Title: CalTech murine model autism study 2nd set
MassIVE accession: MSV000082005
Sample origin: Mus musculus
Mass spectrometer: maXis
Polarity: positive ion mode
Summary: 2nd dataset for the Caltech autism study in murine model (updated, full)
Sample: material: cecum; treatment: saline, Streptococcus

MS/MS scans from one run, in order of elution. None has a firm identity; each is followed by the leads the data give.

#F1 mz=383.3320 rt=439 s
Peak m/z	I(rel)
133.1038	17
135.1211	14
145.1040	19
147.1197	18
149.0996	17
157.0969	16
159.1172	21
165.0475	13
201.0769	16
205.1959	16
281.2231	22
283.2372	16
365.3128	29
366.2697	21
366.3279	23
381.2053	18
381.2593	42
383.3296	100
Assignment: Best ion formula, uncertain: C27H43O+. Some main peaks are unassigned, so the spectrum may be mixed.

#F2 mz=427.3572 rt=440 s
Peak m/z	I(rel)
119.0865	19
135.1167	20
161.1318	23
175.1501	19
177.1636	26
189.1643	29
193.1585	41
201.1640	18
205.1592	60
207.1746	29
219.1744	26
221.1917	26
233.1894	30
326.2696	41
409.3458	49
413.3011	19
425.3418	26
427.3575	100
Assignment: Ion C29H47O2+, likely [M+H]+ of C29H46O2; structure open. Class: Prenol lipids. Estimated probability 0.82.
Fragment ions: 119.0865 = C9H11+; 135.1167 = C10H15+; 161.1318 = C12H17+; 177.1636 = C13H21+; 189.1643 = C14H21+; 193.1585 = C13H21O+; 201.1640 = C15H21+; 205.1592 = C14H21O+; 207.1746 = C14H23O+; 219.1744 = C15H23O+; 221.1917 = C15H25O+; 233.1894 = C16H25O+ loss of C13H22O; 409.3458 = C29H45O+ loss of H2O; 427.3575 = C29H47O2+ (precursor)

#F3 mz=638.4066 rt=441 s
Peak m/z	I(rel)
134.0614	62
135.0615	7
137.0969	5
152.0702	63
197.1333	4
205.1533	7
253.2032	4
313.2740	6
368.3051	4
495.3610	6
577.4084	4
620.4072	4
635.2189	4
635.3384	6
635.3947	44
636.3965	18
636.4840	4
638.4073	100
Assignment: Best ion formula, uncertain: C38H56NO7+. Estimated probability 0.61.
Ranked candidates for C38H55NO7 [M+H]+: CNc1ccccc1C(=O)OC1CC2(C)C(O)CC3(C)C4(C)CCC5C(C)(CO)C(O)CCC5(C)C4CC4OC43C2CC1(C)C=O, p=14%; CNc1ccccc1C(=O)OC1CC2(C)C(O)CC3(C)C(C(=O)CC4C5(C)CCC(O)C(C)(CO)C5CCC43C)C2CC1(C)C=O, p=9%; other, p=77%
Fragment ions: 134.0614 = C8H8NO+; 137.0969 = C9H13O+; 152.0702 = C8H10NO2+; 197.1333 = C15H17+; 313.2740 = C19H37O3+; 495.3610 = C36H47O+ loss of C2H9NO6; 638.4073 = C38H56NO7+ (precursor)
